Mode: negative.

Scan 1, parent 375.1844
96.960 1.000 <HO4S->, 375.183 0.066 <precursor>
Result: Ion formula probably C18H31O6S-. (p = 0.51) The spectrum may be mixed. Observed at 764 s. Collision energy 35.

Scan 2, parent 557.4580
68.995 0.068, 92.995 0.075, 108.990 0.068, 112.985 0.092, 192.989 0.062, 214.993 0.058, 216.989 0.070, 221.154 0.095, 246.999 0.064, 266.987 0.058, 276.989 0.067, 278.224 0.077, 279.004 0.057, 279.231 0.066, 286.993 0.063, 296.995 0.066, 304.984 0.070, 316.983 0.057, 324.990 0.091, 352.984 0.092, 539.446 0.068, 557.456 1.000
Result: Ion formula probably C36H61O4-. The spectrum may be mixed. Observed at 768 s. Collision energy 35.

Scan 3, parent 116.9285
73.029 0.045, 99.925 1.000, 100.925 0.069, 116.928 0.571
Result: Reads as inorganic or metal-containing ion. A better scan would help confirm this. (p = 0.78). Observed at 767 s. Collision energy 35.

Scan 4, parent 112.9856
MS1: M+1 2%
44.998 0.785, 68.995 1.000 <CF3->
Result: Likely Trifluoroacetic acid, O=C(O)C(F)(F)F (C2HF3O2, [M-H]-). (p = 0.81). Observed at 771 s. Collision energy 35.
Candidates for C2HF3O2 [M-H]-, with the chance of each: Trifluoroacetic acid, O=C(O)C(F)(F)F: 0.81; not listed: 0.19

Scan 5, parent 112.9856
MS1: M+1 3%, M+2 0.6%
44.998 0.967, 68.995 1.000 <CF3->
Result: Likely Trifluoroacetic acid, O=C(O)C(F)(F)F (C2HF3O2, [M-H]-). Class: Carboxylic acids and derivatives. (p = 0.81). Observed at 765 s. Collision energy 35.
Candidates for C2HF3O2 [M-H]-, with the chance of each: Trifluoroacetic acid, O=C(O)C(F)(F)F: 0.81; not listed: 0.19

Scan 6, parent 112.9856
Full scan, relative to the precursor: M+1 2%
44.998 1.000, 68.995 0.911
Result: Ion formula C2F3O2-; adduct and structure open. Much of the strong signal is not assigned to this ion. Observed at 777 s. Collision energy 35.

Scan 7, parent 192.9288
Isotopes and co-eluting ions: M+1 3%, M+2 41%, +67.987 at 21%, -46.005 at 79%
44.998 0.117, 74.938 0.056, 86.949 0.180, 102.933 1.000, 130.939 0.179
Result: Reads as inorganic or metal-containing ion. (p = 0.80). Observed at 778 s. Collision energy 35.

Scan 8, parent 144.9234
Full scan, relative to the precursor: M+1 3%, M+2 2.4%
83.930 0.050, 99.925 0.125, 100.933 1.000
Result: Reads as inorganic or metal-containing ion. (p = 0.80). Observed at 773 s. Collision energy 35.

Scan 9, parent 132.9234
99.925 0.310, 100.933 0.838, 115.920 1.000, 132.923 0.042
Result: Reads as inorganic or metal-containing ion. (p = 0.80). Observed at 764 s. Collision energy 35.

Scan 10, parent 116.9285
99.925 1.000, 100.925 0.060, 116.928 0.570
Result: Reads as inorganic or metal-containing ion. A better scan would help confirm this. (p = 0.78). Observed at 776 s. Collision energy 35.

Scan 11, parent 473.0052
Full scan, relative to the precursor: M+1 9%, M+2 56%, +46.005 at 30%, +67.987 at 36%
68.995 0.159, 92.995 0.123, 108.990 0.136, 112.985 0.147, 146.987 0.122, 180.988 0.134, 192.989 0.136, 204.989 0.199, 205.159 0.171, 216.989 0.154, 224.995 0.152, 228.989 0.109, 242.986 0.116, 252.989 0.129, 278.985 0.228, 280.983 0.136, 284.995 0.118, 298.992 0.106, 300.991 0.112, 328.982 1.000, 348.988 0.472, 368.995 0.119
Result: Unknown. Observed at 766 s. Collision energy 35.

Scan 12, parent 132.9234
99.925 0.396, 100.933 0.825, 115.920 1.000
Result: Reads as inorganic or metal-containing ion. (p = 0.80). Observed at 775 s. Collision energy 35.

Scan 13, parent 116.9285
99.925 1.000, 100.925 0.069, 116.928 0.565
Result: Reads as inorganic or metal-containing ion. A better scan would help confirm this. (p = 0.78). Observed at 770 s. Collision energy 35.

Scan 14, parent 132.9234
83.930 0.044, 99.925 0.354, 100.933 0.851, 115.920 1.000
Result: Reads as inorganic or metal-containing ion. (p = 0.80). Observed at 767 s. Collision energy 35.

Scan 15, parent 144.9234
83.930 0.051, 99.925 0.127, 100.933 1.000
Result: Reads as inorganic or metal-containing ion. (p = 0.80). Observed at 770 s. Collision energy 35.

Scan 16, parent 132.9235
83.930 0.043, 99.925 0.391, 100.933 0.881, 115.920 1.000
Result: Reads as inorganic or metal-containing ion. (p = 0.80). Observed at 771 s. Collision energy 35.

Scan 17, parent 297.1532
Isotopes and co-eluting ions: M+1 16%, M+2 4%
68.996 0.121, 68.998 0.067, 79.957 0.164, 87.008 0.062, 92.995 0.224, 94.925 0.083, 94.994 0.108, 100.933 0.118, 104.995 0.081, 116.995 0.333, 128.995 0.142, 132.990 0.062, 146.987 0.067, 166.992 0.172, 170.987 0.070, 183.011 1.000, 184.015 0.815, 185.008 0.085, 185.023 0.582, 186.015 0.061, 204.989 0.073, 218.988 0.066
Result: Ion formula C16H25O3S-; adduct and structure open. A better scan would help confirm this. Much of the strong signal is not assigned to this ion. Observed at 775 s. Collision energy 35.

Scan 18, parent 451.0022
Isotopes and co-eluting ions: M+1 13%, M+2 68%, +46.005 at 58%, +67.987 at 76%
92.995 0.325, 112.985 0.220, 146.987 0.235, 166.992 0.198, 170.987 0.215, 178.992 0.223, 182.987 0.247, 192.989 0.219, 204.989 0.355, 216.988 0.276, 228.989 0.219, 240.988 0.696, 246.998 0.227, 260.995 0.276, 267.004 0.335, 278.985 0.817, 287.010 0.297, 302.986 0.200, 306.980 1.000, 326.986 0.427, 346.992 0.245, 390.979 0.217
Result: Neutral losses: C2H4O2 to 390.979. Observed at 765 s. Collision energy 35.

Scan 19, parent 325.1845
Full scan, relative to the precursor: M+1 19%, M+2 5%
68.995 0.045, 92.995 0.061, 128.996 0.044, 170.987 0.042, 183.011 1.000 <C8H7O3S->, 184.019 0.059, 197.027 0.070 <C9H9O3S->, 198.035 0.065, 325.183 0.745 <precursor>
Result: Likely formula C18H30O3S ([M-H]-, ion C18H29O3S-). A better scan would help confirm this. (p = 0.87). Observed at 769 s. Collision energy 35.

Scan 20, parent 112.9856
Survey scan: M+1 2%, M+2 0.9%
44.998 0.818, 68.995 1.000 <CF3->
Result: Likely Trifluoroacetic acid, O=C(O)C(F)(F)F (C2HF3O2, [M-H]-). Class: Carboxylic acids and derivatives. (p = 0.81). Observed at 768 s. Collision energy 35.
Candidates for C2HF3O2 [M-H]-, with the chance of each: Trifluoroacetic acid, O=C(O)C(F)(F)F: 0.81; not listed: 0.19

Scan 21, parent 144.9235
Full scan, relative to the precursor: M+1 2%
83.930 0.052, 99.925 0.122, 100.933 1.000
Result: Reads as inorganic or metal-containing ion. (p = 0.80). Observed at 776 s. Collision energy 35.

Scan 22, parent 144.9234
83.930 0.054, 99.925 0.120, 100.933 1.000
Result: Reads as inorganic or metal-containing ion. (p = 0.80). Observed at 767 s. Collision energy 35.

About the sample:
Source: Homo sapiens
Instrument: Thermo Orbitrap Fusion Lumos Tribrid
Run details: material: bone marrow serum; method: reversed-phase negative; treatment: CD19 CAR T cell therapy; time: day 28 after CAR T infusion; clinical group: leukemia, long-term responder to CD19 CAR T therapy; outcome: Long-term responders
Title: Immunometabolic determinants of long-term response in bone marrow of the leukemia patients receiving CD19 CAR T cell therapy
